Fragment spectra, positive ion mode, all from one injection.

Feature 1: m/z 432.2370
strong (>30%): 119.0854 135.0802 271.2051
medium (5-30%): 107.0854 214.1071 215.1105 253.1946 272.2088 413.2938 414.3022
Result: Ion formula C24H34NO6+; adduct and structure open. A better scan would help confirm this. Eluted at 333 s.
Assigned peaks: 107.0854 = C8H11+; 119.0854 = C9H11+; 135.0802 = C9H11O+; 214.1071 = C10H16NO4+; 253.1946 = C19H25+; 271.2051 = C19H27O+

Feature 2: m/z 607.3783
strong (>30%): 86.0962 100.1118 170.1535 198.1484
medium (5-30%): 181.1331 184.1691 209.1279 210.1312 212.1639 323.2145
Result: Likely formula C30H50N6O7 ([M+H]+, ion C30H51N6O7+). A better scan would help confirm this. Eluted at 313 s.
Possible structures for C30H50N6O7 [M+H]+ (probability): fusahexin, CC(C)CC1NC(=O)C(C)NC(=O)C(CC(C)C)NC(=O)C(CC(C)C)NC(=O)C2CCC3OC(C)C(NC1=O)C(=O)N32: 28%; none of these: 72%
Assigned peaks: 86.0962 = C5H12N+; 100.1118 = C6H14N+; 170.1535 = C10H20NO+; 181.1331 = C10H17N2O+; 184.1691 = C11H22NO+; 198.1484 = C11H20NO2+; 209.1279 = C11H17N2O2+; 212.1639 = C12H22NO2+

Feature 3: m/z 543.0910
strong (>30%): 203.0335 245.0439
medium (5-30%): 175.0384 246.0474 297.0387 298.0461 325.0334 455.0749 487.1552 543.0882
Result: Likely formula C29H18O11 ([M+H]+, ion C29H19O11+). Eluted at 306 s.
Assigned peaks: 175.0384 = C10H7O3+; 203.0335 = C11H7O4+; 245.0439 = C13H9O5+; 297.0387 = C16H9O6+; 298.0461 = C16H10O6+•; 325.0334 = C17H9O7+; 455.0749 = C26H15O8+ loss of C3H4O3; 543.0882 = C29H19O11+ (precursor)

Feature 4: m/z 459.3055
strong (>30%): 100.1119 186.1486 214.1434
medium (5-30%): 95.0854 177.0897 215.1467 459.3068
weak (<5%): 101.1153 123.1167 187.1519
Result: By mass alone: 100.1119 C6H14N+, 95.0854 C7H11+. Candidate ion formulas, none certain: C23H43N2O7+ 0.28. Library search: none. Eluted at 323 s.

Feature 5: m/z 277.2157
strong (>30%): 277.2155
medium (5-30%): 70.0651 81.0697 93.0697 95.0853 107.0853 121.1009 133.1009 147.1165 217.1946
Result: Neutral losses: C2H4O2 to 217.1946. By mass alone: 147.1165 C11H15+, 133.1009 C10H13+, 121.1009 C9H13+, 107.0853 C8H11+, 95.0853 C7H11+, 93.0697 C7H9+, 81.0697 C6H9+, 70.0651 C4H8N+. No confident formula. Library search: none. Eluted at 324 s.

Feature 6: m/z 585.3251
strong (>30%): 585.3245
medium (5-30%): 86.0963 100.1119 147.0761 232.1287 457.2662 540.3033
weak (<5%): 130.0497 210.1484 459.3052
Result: Neutral losses: CH3NO to 540.3033. By mass alone: 147.0761 C5H11N2O3+, 130.0497 C5H8NO3+, 100.1119 C6H14N+, 86.0963 C5H12N+. Candidate ion formulas, none certain: C31H45N4O7+ 0.13. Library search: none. Eluted at 328 s.

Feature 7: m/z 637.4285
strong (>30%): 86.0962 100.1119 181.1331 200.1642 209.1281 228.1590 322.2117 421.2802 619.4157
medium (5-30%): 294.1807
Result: By mass alone: 100.1119 C6H14N+, 86.0962 C5H12N+. No confident formula. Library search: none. Eluted at 322 s.

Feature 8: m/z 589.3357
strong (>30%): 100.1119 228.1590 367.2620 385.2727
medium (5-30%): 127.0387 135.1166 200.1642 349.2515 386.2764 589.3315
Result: Likely formula C33H48O9 ([M+H]+, ion C33H49O9+). Eluted at 318 s.
Assigned peaks: 127.0387 = C6H7O3+; 135.1166 = C10H15+; 349.2515 = C25H33O+; 367.2620 = C25H35O2+; 385.2727 = C25H37O3+; 589.3315 = C33H49O9+ (precursor)

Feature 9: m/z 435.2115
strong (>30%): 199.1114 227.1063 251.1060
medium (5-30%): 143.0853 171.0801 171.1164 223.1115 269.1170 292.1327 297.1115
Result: By mass alone: 171.1164 C13H15+, 143.0853 C11H11+. Candidate ion formulas, none certain: C22H31N2O7+ 0.47. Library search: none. Eluted at 307 s.

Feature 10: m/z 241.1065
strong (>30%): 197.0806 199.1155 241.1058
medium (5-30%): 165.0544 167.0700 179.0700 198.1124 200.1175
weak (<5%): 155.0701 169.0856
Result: Likely formula C12H16O5 ([M+H]+, ion C12H17O5+). Eluted at 309 s.
Possible structures for C12H16O5 [M+H]+ (probability): COC(=O)C1=C2CCC3(CC2OC1)OCCO3: 12%; COC(=O)C1C(=O)CC2CC3(CC21)OCCO3: 8%; COc1c2c(oc(=O)c1C)C(C)(O)C(C)OC2 (in silico): 6%; COC(=O)C1=CC(C)CC(=O)C1C1OCCO1: 6%; COC1=CC(=O)OC12CCC1(CC2)OCCO1: 3%; none of these: 65%
Assigned peaks: 155.0701 = C8H11O3+ loss of C4H6O2; 165.0544 = C9H9O3+ loss of C3H8O2; 167.0700 = C9H11O3+ loss of C3H6O2; 169.0856 = C9H13O3+ loss of C3H4O2; 179.0700 = C10H11O3+ loss of C2H6O2; 197.0806 = C10H13O4+ loss of C2H4O; 241.1058 = C12H17O5+ (precursor)

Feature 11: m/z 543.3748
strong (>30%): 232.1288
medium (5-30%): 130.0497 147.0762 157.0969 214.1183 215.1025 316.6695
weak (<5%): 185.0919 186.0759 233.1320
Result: Likely formula C27H50N4O7 ([M+H]+, ion C27H51N4O7+). Eluted at 330 s.
Assigned peaks: 130.0497 = C5H8NO3+; 147.0762 = C5H11N2O3+; 157.0969 = C7H13N2O2+; 185.0919 = C8H13N2O3+; 186.0759 = C8H12NO4+; 214.1183 = C9H16N3O3+; 215.1025 = C9H15N2O4+; 232.1288 = C9H18N3O4+

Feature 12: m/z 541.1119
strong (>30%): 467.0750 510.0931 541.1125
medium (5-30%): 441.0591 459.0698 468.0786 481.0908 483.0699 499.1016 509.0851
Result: Likely formula C30H20O10 ([M+H]+, ion C30H21O10+). Eluted at 328 s.
Assigned peaks: 441.0591 = C25H13O8+; 459.0698 = C25H15O9+ loss of C5H6O; 467.0750 = C27H15O8+ loss of C3H6O2; 481.0908 = C28H17O8+ loss of C2H4O2; 483.0699 = C27H15O9+ loss of C3H6O; 499.1016 = C28H19O9+ loss of C2H2O; 509.0851 = C29H17O9+ loss of CH4O; 510.0931 = C29H18O9+•; 541.1125 = C30H21O10+ (precursor)

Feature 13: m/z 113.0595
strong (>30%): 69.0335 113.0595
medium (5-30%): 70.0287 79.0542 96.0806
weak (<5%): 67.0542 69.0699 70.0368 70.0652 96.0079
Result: [M+H-H2O]+ of C6H10O3; best candidate, uncertain: (Hydroxyethyl)methacrylate, C=C(C)C(=O)OCCO. Eluted at 331 s.
Possible structures for C6H10O3 [M+H-H2O]+ (probability): (Hydroxyethyl)methacrylate, C=C(C)C(=O)OCCO: 67%; none of these: 33%
Assigned peaks: 67.0542 = C5H7+ loss of CH2O2; 69.0335 = C4H5O+ loss of C2H4O; 69.0699 = C5H9+ loss of CO2; 113.0595 = C6H9O2+ (precursor)

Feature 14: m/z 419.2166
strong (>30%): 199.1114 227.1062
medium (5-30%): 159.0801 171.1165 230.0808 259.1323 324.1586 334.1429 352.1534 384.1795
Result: Ion formula probably C22H31N2O6+. Eluted at 318 s.
Possible structures for C22H27NO6 [M+NH4]+ (probability): Lucilactaene, CC=C(C=C(C)C=CC=CC=C(C)C(=O)C1C(O)=NC2(O)CCOC12)C(=O)OC: 10%; CC=C(C=C(C)C=CC=CC=C(C)C(=O)C12OC1C(CCO)NC2=O)C(=O)OC: 3%; none of these: 87%
Assigned peaks: 159.0801 = C11H11O+; 171.1165 = C13H15+; 199.1114 = C14H15O+; 227.1062 = C15H15O2+; 230.0808 = C13H12NO3+; 259.1323 = C16H19O3+; 324.1586 = C20H22NO3+ loss of C2H9NO3; 334.1429 = C21H20NO3+ loss of CH11NO3; 352.1534 = C21H22NO4+ loss of CH9NO2; 384.1795 = C22H26NO5+ loss of H2O + NH3

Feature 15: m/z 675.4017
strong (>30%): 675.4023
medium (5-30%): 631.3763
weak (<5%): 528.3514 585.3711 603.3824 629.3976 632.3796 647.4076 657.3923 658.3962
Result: Ion formula probably C32H56N6NaO8+. This ion alone may not settle the call. Eluted at 317 s.
Assigned peaks: 585.3711 = C29H50N6NaO5+ loss of C3H6O3; 603.3824 = C29H52N6NaO6+ loss of C3H4O2; 629.3976 = C31H54N6NaO6+ loss of CH2O2; 631.3763 = C30H52N6NaO7+ loss of C2H4O; 647.4076 = C31H56N6NaO7+ loss of CO; 657.3923 = C32H54N6NaO7+ loss of H2O; 675.4023 = C32H56N6NaO8+ (precursor)

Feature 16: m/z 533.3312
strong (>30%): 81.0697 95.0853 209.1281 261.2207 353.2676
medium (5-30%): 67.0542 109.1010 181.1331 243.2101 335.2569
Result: Neutral losses: C6H12O6 to 353.2676. By mass alone: 109.1010 C8H13+, 95.0853 C7H11+, 81.0697 C6H9+, 67.0542 C5H7+. Candidate ion formulas, none certain: C28H45N4O6+ 0.27. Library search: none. Eluted at 313 s.

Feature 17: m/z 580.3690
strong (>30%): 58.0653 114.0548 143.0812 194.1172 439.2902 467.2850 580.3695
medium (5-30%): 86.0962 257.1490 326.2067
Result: Tentatively CCC(C)C1NC(=O)C2CCCN2C(=O)C(C(C)C)OC(=O)CCNC(=O)C(C)N(C)C(=O)C(C(C)C)N(C)C1=O or a related isomer (C29H49N5O7, [M+H]+). Eluted at 327 s.
Assigned peaks: 58.0653 = C3H8N+; 86.0962 = C5H12N+; 114.0548 = C5H8NO2+; 143.0812 = C6H11N2O2+; 194.1172 = C11H16NO2+; 257.1490 = C12H21N2O4+; 326.2067 = C16H28N3O4+; 439.2902 = C22H39N4O5+; 467.2850 = C23H39N4O6+; 580.3695 = C29H50N5O7+ (precursor)

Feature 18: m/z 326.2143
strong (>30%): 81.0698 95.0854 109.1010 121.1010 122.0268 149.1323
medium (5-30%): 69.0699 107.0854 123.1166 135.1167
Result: [M+H]+ of C18H31NO2S; best candidate, uncertain: S-farnesylcysteine, CC(C)=CCCC(C)=CCCC(C)=CCSCC(N)C(=O)O. Eluted at 332 s.
Possible structures for C18H31NO2S [M+H]+ (probability): S-farnesylcysteine, CC(C)=CCCC(C)=CCCC(C)=CCSCC(N)C(=O)O: 70%; CC(C)=CCCC(C)=CCCC(C)=CCNC(CS)C(=O)O: 8%; none of these: 22%
Assigned peaks: 69.0699 = C5H9+; 81.0698 = C6H9+; 95.0854 = C7H11+; 107.0854 = C8H11+; 109.1010 = C8H13+; 121.1010 = C9H13+; 122.0268 = C3H8NO2S+; 123.1166 = C9H15+; 135.1167 = C10H15+; 149.1323 = C11H17+

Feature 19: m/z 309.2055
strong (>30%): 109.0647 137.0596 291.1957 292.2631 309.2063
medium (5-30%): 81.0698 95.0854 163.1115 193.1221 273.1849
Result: Ion formula C18H29O4+; adduct and structure open. Eluted at 330 s.
Assigned peaks: 81.0698 = C6H9+; 95.0854 = C7H11+; 109.0647 = C7H9O+; 137.0596 = C8H9O2+; 163.1115 = C11H15O+; 193.1221 = C12H17O2+; 273.1849 = C18H25O2+ loss of 2 H2O; 291.1957 = C18H27O3+ loss of H2O; 309.2063 = C18H29O4+ (precursor)

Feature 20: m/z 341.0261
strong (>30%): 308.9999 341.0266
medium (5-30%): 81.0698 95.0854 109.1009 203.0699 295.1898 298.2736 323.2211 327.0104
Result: Ion formula C15H10NaO8+; adduct and structure open. This ion alone may not settle the call. Eluted at 310 s.

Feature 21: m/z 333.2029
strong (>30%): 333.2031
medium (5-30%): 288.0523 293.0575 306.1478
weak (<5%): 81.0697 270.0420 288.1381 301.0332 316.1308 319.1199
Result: By mass alone: 81.0697 C6H9+. No confident formula. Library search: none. Eluted at 317 s.

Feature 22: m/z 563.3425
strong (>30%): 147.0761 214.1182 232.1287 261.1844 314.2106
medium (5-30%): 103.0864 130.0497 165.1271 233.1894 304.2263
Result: Likely formula C29H46N4O7 ([M+H]+, ion C29H47N4O7+). Eluted at 328 s.
Assigned peaks: 103.0864 = C4H11N2O+; 130.0497 = C5H8NO3+; 147.0761 = C5H11N2O3+; 165.1271 = C11H17O+; 214.1182 = C9H16N3O3+; 232.1287 = C9H18N3O4+; 233.1894 = C16H25O+; 261.1844 = C17H25O2+; 304.2263 = C19H30NO2+; 314.2106 = C20H28NO2+

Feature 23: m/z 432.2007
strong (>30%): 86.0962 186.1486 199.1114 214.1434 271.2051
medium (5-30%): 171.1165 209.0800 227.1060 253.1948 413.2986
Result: Candidate ion formulas, none certain: C23H30NO7+ 0.81. Under C23H30NO7+: main product ions: 271.2051 C19H27O+, 253.1948 C19H25+, 227.1060 C15H15O2+, 214.1434 C11H20NO3+, 209.0800 C11H13O4+, 199.1114 C14H15O+, 186.1486 C10H20NO2+, 171.1165 C13H15+. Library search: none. Eluted at 320 s.

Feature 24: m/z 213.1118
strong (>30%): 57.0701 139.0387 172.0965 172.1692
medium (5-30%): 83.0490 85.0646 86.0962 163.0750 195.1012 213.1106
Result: Neutral losses: H2O to 195.1012. By mass alone: 172.0965 C8H14NO3+, 139.0387 C7H7O3+, 85.0646 C5H9O+, 83.0490 C5H7O+, 57.0701 C4H9+. No confident formula. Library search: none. Eluted at 316 s.

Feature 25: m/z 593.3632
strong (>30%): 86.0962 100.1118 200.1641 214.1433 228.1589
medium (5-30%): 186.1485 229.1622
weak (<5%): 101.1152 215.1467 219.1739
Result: By mass alone: 100.1118 C6H14N+, 86.0962 C5H12N+. No confident formula. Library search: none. Eluted at 306 s.

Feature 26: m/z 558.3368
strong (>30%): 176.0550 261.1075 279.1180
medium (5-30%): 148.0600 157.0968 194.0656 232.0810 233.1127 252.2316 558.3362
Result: By mass alone: 157.0968 C7H13N2O2+. No confident formula. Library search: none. Eluted at 316 s.

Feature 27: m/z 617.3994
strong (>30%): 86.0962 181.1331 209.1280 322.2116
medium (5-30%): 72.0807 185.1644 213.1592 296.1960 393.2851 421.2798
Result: Ion formula probably C32H53N6O6+. Eluted at 316 s.
Assigned peaks: 72.0807 = C4H10N+; 86.0962 = C5H12N+; 181.1331 = C10H17N2O+; 185.1644 = C10H21N2O+; 209.1280 = C11H17N2O2+; 213.1592 = C11H21N2O2+; 296.1960 = C15H26N3O3+; 322.2116 = C17H28N3O3+; 393.2851 = C21H37N4O3+; 421.2798 = C22H37N4O4+

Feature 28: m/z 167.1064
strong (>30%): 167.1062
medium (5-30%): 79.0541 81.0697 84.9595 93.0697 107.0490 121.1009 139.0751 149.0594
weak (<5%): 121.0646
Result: Likely formula C10H14O2 ([M+H]+, ion C10H15O2+). Eluted at 320 s.
Possible structures for C10H14O2 [M+H]+ (probability): Perillic acid, C=C(C)C1CC=C(C(=O)O)CC1: 20%; myrtenic acid, CC1(C)C2CC=C(C(=O)O)C1C2: 6%; none of these: 74%
Assigned peaks: 79.0541 = C6H7+ loss of C4H8O2; 81.0697 = C6H9+ loss of C4H6O2; 93.0697 = C7H9+ loss of C3H6O2; 107.0490 = C7H7O+ loss of C3H8O; 121.0646 = C8H9O+ loss of C2H6O; 121.1009 = C9H13+ loss of CH2O2; 139.0751 = C8H11O2+ loss of C2H4; 167.1062 = C10H15O2+ (precursor)

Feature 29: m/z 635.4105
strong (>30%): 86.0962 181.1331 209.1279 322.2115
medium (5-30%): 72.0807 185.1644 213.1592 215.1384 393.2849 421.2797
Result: Likely formula C32H54N6O7 ([M+H]+, ion C32H55N6O7+). Eluted at 314 s.
Assigned peaks: 72.0807 = C4H10N+; 86.0962 = C5H12N+; 181.1331 = C10H17N2O+; 185.1644 = C10H21N2O+; 209.1279 = C11H17N2O2+; 213.1592 = C11H21N2O2+; 215.1384 = C10H19N2O3+; 322.2115 = C17H28N3O3+; 421.2797 = C22H37N4O4+

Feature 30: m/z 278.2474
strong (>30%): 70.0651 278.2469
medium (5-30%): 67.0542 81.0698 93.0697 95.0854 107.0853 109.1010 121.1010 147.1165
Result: Likely formula C18H31NO ([M+H]+, ion C18H32NO+). Eluted at 323 s.
Assigned peaks: 67.0542 = C5H7+; 70.0651 = C4H8N+; 81.0698 = C6H9+; 93.0697 = C7H9+; 95.0854 = C7H11+; 107.0853 = C8H11+; 109.1010 = C8H13+; 121.1010 = C9H13+; 147.1165 = C11H15+; 278.2469 = C18H32NO+ (precursor)

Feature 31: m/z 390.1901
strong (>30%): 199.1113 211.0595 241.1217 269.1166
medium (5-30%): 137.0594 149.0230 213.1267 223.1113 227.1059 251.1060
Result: Likely formula C21H27NO6 ([M+H]+, ion C21H28NO6+). Eluted at 312 s.
Assigned peaks: 137.0594 = C8H9O2+; 149.0230 = C8H5O3+; 199.1113 = C14H15O+; 211.0595 = C10H11O5+; 213.1267 = C15H17O+; 223.1113 = C16H15O+; 227.1059 = C15H15O2+; 241.1217 = C16H17O2+; 269.1166 = C17H17O3+

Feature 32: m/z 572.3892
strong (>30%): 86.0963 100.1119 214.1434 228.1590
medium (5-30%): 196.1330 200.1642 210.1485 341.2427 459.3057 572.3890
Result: Likely formula C29H53N3O8 ([M+H]+, ion C29H54N3O8+). Likely class: Peptidomimetics. Eluted at 322 s.
Assigned peaks: 86.0963 = C5H12N+; 100.1119 = C6H14N+; 196.1330 = C11H18NO2+; 200.1642 = C11H22NO2+; 210.1485 = C12H20NO2+; 214.1434 = C11H20NO3+; 228.1590 = C12H22NO3+; 341.2427 = C18H33N2O4+; 459.3057 = C23H43N2O7+; 572.3890 = C29H54N3O8+ (precursor)

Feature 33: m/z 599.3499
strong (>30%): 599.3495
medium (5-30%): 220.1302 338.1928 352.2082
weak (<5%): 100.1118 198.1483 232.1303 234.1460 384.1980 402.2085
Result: By mass alone: 100.1118 C6H14N+. No confident formula. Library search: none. Eluted at 320 s.

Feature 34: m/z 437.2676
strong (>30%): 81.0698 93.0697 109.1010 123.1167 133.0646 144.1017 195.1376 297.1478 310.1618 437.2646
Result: Ion formula probably C28H37O4+. Eluted at 332 s.
Assigned peaks: 81.0698 = C6H9+; 93.0697 = C7H9+; 109.1010 = C8H13+; 123.1167 = C9H15+; 133.0646 = C9H9O+; 195.1376 = C12H19O2+; 297.1478 = C19H21O3+; 437.2646 = C28H37O4+ (precursor)

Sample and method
Organism or sample type: Alternaria
Mass spectrometer: Q Exactive
Run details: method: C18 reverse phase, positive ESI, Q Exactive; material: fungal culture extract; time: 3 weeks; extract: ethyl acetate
Title: Chemical and Genetic Fungal Diversity
